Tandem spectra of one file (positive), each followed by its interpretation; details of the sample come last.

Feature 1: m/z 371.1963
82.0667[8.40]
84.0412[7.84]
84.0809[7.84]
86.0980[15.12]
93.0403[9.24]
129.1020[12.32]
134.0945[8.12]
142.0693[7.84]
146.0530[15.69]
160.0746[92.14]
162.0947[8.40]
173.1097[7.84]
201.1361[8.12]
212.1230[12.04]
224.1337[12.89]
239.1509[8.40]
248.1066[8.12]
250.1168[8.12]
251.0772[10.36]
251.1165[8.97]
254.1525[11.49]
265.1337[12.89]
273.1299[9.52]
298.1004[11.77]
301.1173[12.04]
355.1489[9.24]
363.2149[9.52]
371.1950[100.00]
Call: Ion formula probably C21H27N2O4+. Estimated probability 0.80. It comes off at 2.2 min.
Assigned peaks: 371.1950 = C21H27N2O4+ (precursor) | 301.1173 = C16H17N2O4+ | 265.1337 = C17H17N2O+ | 254.1525 = C17H20NO+ | 251.1165 = C16H15N2O+ | 160.0746 = C10H10NO+ | 129.1020 = C6H13N2O+ | 84.0809 = C5H10N+

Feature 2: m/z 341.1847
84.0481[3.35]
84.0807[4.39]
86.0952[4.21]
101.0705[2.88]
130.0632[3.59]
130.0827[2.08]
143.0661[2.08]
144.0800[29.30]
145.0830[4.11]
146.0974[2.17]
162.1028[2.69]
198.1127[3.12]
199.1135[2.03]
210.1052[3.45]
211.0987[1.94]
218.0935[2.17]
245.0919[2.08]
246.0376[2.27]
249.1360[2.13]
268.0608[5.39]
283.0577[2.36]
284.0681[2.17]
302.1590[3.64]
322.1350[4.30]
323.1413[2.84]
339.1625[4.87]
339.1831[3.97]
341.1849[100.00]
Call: Ion C20H25N2O3+, likely [M+H]+ of C20H24N2O3; structure open. Estimated probability 0.81. It comes off at 2.3 min.
Candidates for C20H24N2O3 [M+H]+, with the chance of each: Yohimbic Acid, O=C(O)C1C(O)CCC2CN3CCc4c([nH]c5ccccc45)C3CC21 27% | something else 73%
Assigned peaks: 341.1849 = C20H25N2O3+ (precursor) | 245.0919 = C13H13N2O3+ | 198.1127 = C10H16NO3+ | 144.0800 = C10H10N+ | 101.0705 = C4H9N2O+ | 86.0952 = C5H12N+ | 84.0807 = C5H10N+

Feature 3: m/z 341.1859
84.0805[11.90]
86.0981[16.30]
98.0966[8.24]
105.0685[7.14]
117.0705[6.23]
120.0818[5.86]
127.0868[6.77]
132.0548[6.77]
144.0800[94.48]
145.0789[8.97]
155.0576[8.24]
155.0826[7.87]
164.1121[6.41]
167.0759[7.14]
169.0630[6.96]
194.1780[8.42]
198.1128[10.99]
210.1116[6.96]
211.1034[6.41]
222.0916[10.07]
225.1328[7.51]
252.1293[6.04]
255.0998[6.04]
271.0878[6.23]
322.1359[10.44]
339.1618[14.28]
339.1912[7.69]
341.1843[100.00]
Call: Likely Yohimbic Acid, O=C(O)C1C(O)CCC2CN3CCc4c([nH]c5ccccc45)C3CC21 (C20H24N2O3, [M+H]+). Estimated probability 0.80. It comes off at 2.3 min.
Candidates for C20H24N2O3 [M+H]+, with the chance of each: Yohimbic Acid, O=C(O)C1C(O)CCC2CN3CCc4c([nH]c5ccccc45)C3CC21 80% | something else 20%
Assigned peaks: 341.1843 = C20H25N2O3+ (precursor) | 255.0998 = C16H15O3+ | 222.0916 = C15H12NO+ | 210.1116 = C11H16NO3+ | 198.1128 = C10H16NO3+ | 144.0800 = C10H10N+ | 127.0868 = C6H11N2O+ | 117.0705 = C9H9+ | 105.0685 = C8H9+ | 98.0966 = C6H12N+ | 84.0805 = C5H10N+ tetrahydropyridinium (piperidine type)

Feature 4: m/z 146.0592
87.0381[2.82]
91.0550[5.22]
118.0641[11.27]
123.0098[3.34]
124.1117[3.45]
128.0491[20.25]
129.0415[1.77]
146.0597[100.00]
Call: The ion is C9H8NO+. A better scan would help confirm this. Estimated probability 0.92. It comes off at 2.3 min.
Assigned peaks: 146.0597 = C9H8NO+ (precursor) | 128.0491 = C9H6N+ | 118.0641 = C8H8N+

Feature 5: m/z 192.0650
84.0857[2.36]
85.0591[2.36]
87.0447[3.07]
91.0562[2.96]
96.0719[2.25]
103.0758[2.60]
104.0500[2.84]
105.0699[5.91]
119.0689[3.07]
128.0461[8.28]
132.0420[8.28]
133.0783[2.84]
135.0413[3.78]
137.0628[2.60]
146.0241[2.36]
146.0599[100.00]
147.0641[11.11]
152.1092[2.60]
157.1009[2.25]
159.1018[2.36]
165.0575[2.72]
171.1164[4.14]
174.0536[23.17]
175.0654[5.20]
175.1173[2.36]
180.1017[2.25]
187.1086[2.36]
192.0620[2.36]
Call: Tentatively (2-oxo-2,3-dihydro-1H-indol-3-yl)acetic acid, O=C(O)CC1C(O)=Nc2ccccc21 (C10H9NO3, [M+H]+). A better scan would help confirm this. Estimated probability 0.57. It comes off at 2.3 min.
Candidates for C10H9NO3 [M+H]+, with the chance of each: (2-oxo-2,3-dihydro-1H-indol-3-yl)acetic acid, O=C(O)CC1C(O)=Nc2ccccc21 57% | 5-hydroxyindole-3-acetic acid, O=C(O)Cc1c[nH]c2ccc(O)cc12 4% | something else 39%
Assigned peaks: 174.0536 = C10H8NO2+ | 146.0599 = C9H8NO+ | 105.0699 = C8H9+

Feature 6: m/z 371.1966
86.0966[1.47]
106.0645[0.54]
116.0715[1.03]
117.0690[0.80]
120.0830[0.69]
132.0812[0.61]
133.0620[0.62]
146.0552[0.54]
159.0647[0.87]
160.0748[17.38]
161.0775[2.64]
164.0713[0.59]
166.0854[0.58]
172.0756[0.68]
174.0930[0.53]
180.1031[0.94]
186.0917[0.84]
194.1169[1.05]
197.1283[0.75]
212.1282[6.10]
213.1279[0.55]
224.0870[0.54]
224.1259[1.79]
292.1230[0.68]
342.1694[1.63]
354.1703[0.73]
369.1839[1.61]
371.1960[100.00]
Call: Ion C21H27N2O4+, likely [M+H]+ of C21H26N2O4; structure open. Estimated probability 0.95. It comes off at 2.3 min.
Candidates for C21H26N2O4 [M+H]+, with the chance of each: COC(=O)C1C(O)CCC2CN3CCc4c([nH]c5ccc(O)cc45)C3CC21 6% | COC(=O)C1C(O)CCC2CN3CCc4c(n(O)c5ccccc45)C3CC21 4% | something else 90%
Assigned peaks: 371.1960 = C21H27N2O4+ (precursor) | 354.1703 = C21H24NO4+ | 342.1694 = C20H24NO4+ | 224.1259 = C12H18NO3+ | 212.1282 = C11H18NO3+ | 197.1283 = C10H17N2O2+ | 194.1169 = C11H16NO2+ | 186.0917 = C12H12NO+ | 160.0748 = C10H10NO+ | 159.0647 = C7H11O4+ | 117.0690 = C9H9+ | 86.0966 = C5H12N+

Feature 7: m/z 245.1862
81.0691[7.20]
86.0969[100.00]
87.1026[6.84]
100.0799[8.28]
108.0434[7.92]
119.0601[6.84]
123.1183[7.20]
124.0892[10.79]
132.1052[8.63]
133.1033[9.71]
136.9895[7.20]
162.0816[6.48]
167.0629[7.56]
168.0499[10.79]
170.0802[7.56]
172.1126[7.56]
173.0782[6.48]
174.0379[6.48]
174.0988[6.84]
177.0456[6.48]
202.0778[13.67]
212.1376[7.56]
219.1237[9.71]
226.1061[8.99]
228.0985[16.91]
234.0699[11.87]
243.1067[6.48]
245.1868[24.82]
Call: Ion C12H25N2O3+, likely [M+H]+ of C12H24N2O3; structure open. Estimated probability 0.90. It comes off at 2.3 min.
Candidates for C12H24N2O3 [M+H]+, with the chance of each: Leucylleucine, CC(C)CC(N)C(=O)NC(CC(C)C)C(=O)O 5% | H-Leu-Ile-OH, CCC(C)C(NC(=O)C(N)CC(C)C)C(=O)O 5% | 2-[[(2S)-2-amino-4-methylpentanoyl]amino]hexanoic acid, CCCCC(NC(=O)C(N)CC(C)C)C(=O)O 5% | something else 85%
Assigned peaks: 245.1868 = C12H25N2O3+ (precursor) | 119.0601 = C7H7N2+ | 108.0434 = C6H6NO+ | 86.0969 = C5H12N+ | 81.0691 = C6H9+

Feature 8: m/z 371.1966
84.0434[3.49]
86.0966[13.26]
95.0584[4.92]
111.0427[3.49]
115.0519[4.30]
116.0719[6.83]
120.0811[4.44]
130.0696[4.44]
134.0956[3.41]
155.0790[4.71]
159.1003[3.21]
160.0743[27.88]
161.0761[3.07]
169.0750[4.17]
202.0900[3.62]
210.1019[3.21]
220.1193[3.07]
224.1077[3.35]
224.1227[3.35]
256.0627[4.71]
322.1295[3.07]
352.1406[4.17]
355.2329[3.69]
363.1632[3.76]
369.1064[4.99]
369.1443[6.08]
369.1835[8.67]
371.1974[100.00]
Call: Ion formula probably C21H27N2O4+. It comes off at 2.4 min.

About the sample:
Organism: Homo sapiens
MS platform: maXis
Run details: clinical group: liver cirrhosis; extract: methanol-water (1:1); method: reverse phase C18, ESI positive, maXis II; material: feces
Title: twin study
MassIVE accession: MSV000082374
